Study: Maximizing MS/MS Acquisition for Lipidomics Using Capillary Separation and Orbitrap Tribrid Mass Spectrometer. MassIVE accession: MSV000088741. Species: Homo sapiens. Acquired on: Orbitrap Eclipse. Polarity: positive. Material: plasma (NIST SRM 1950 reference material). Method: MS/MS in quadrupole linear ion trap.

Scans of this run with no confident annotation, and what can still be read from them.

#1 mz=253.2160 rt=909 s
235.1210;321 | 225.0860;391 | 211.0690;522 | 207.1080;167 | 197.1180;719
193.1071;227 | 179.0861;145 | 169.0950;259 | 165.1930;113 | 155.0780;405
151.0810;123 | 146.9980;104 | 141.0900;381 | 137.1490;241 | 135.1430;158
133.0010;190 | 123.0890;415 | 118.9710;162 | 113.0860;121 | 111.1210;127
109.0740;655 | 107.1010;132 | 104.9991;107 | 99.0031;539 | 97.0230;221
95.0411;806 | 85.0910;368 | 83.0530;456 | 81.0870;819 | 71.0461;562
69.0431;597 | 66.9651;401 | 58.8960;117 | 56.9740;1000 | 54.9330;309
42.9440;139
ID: Ion formula probably C16H29O2+. Some main peaks are unassigned, so the spectrum may be mixed.

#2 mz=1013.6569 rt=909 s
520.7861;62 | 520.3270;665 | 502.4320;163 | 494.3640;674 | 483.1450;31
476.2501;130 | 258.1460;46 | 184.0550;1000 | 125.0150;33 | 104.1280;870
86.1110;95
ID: A weak lead: LPC 16:0, C24H50NO7P, [2M+Na]+. Another ion of the same compound would help confirm this. Estimated probability 0.56.

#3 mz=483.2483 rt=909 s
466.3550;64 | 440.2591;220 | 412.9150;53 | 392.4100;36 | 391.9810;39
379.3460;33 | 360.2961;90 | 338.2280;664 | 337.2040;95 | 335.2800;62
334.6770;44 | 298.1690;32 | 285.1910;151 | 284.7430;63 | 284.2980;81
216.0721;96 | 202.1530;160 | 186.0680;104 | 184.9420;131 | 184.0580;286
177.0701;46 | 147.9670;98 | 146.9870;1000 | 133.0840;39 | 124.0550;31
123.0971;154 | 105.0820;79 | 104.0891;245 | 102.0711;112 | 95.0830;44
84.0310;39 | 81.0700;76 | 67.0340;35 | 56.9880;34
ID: Ion formula probably C23H41NaO7P+. Another ion of the same compound would help confirm this. Some main peaks are unassigned, so the spectrum may be mixed.

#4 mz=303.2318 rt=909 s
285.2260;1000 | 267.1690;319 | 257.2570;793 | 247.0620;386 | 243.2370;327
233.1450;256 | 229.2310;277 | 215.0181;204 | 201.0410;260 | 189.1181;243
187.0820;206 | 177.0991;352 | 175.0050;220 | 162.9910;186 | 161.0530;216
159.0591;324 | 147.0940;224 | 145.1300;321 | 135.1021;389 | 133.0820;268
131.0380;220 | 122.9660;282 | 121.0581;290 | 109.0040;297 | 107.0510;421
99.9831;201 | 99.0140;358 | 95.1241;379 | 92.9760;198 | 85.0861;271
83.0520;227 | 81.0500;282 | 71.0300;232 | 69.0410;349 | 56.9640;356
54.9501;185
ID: Ion formula probably C20H31O2+. Some main peaks are unassigned, so the spectrum may be mixed.

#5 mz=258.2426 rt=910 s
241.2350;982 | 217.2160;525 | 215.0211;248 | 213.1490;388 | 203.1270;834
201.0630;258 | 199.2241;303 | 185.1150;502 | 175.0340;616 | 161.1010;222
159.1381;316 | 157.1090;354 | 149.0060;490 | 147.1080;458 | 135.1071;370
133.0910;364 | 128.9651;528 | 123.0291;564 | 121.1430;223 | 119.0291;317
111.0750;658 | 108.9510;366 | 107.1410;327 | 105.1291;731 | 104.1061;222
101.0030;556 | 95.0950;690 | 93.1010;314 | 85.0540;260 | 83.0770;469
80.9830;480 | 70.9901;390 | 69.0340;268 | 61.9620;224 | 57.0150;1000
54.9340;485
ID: Ion formula probably C15H32NO2+. Some main peaks are unassigned, so the spectrum may be mixed.

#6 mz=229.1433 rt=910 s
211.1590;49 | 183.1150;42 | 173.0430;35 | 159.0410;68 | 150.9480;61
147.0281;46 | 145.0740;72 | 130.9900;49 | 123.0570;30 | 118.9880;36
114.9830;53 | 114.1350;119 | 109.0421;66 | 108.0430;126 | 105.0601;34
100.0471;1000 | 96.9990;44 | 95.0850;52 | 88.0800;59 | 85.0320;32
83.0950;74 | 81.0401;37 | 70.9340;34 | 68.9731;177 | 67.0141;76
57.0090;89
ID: Ion formula C12H21O4+; adduct and structure open. Another ion of the same compound would help confirm this.

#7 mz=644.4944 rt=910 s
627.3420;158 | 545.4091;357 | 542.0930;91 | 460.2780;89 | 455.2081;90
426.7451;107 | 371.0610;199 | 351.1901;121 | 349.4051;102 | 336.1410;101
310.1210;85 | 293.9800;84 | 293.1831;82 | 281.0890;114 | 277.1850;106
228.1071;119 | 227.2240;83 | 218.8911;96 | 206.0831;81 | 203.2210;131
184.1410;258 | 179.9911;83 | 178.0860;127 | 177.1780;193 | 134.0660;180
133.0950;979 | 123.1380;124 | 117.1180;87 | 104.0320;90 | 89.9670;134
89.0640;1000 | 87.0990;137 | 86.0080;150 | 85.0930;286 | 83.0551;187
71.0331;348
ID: Ion formula C32H70NO11+; adduct and structure open. A better scan would help confirm this. Some main peaks are unassigned, so the spectrum may be mixed.

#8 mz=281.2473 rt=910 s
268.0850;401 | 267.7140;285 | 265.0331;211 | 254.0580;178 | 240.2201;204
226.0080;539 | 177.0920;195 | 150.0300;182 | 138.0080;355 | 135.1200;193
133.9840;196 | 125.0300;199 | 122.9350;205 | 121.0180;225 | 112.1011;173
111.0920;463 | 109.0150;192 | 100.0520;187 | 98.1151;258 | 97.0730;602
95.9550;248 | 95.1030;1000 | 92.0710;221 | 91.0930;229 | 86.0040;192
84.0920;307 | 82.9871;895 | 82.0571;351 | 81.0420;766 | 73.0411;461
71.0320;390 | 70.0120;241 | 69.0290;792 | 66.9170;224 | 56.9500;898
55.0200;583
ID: Ion formula probably C18H33O2+. A better scan would help confirm this. Some main peaks are unassigned, so the spectrum may be mixed.

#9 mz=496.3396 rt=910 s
478.3730;161 | 313.3391;37 | 186.0520;33 | 185.0320;39 | 184.0721;1000 C5H15NO4P+
105.0830;30 | 104.1391;751 | 86.0940;53
ID: Ion formula probably C24H51NO7P+. Estimated probability 0.81.

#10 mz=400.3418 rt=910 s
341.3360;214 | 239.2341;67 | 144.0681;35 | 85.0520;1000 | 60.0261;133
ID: Ion formula probably C23H46NO4+. Estimated probability 0.55.

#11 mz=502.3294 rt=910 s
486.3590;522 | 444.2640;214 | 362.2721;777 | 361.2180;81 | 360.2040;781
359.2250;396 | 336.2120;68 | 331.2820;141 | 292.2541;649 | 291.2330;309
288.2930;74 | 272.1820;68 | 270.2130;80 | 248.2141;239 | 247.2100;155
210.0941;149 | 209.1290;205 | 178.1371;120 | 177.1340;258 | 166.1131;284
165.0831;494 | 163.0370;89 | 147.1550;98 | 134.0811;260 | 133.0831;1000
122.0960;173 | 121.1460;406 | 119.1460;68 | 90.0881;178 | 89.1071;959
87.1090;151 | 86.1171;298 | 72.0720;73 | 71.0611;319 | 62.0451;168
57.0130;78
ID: Formula: undetermined. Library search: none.

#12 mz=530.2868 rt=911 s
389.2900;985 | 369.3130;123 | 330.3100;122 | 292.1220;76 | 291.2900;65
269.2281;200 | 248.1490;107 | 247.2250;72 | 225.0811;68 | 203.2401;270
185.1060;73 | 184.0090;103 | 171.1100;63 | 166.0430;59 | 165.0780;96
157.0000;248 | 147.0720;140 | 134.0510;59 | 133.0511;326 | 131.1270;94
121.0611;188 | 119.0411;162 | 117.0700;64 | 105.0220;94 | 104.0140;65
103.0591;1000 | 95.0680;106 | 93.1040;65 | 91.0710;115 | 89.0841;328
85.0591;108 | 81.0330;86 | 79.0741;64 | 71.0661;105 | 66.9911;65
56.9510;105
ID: Ion formula C26H45NO8P+; adduct and structure open. A better scan would help confirm this.

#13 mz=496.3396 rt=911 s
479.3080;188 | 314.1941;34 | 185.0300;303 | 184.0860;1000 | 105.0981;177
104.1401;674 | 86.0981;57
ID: Ion formula probably C24H51NO7P+. A better scan would help confirm this.

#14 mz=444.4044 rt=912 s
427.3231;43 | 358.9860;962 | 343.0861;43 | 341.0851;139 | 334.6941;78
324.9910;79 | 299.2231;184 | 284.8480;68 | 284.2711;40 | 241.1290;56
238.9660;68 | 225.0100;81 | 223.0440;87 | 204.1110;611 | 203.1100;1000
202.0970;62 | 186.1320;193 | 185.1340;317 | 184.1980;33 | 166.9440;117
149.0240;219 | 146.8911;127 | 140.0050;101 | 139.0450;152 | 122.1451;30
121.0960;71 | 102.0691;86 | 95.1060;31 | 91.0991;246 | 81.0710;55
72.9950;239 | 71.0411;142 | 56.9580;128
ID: Ion formula probably C26H54NO4+. A better scan would help confirm this. Some main peaks are unassigned, so the spectrum may be mixed.

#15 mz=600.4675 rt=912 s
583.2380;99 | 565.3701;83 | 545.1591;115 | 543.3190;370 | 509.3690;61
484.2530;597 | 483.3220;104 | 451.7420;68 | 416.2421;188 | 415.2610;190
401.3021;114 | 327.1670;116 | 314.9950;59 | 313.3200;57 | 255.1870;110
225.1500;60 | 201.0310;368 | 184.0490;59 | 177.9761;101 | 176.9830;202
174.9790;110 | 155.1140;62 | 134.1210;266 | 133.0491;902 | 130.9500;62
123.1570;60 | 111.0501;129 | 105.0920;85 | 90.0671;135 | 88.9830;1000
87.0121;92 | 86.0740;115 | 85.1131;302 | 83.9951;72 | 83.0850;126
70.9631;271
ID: Ion formula C30H66NO10+; adduct and structure open. A better scan would help confirm this. Some main peaks are unassigned, so the spectrum may be mixed.

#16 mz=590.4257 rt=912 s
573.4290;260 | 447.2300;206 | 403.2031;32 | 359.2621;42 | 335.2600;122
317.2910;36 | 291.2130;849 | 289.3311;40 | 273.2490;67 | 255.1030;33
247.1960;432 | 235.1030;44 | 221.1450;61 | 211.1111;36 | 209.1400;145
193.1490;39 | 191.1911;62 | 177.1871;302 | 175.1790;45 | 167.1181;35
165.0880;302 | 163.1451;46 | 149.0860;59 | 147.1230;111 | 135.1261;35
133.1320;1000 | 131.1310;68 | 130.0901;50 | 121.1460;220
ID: Ion formula C31H60NO9+; adduct and structure open. A better scan would help confirm this. Some main peaks are unassigned, so the spectrum may be mixed.
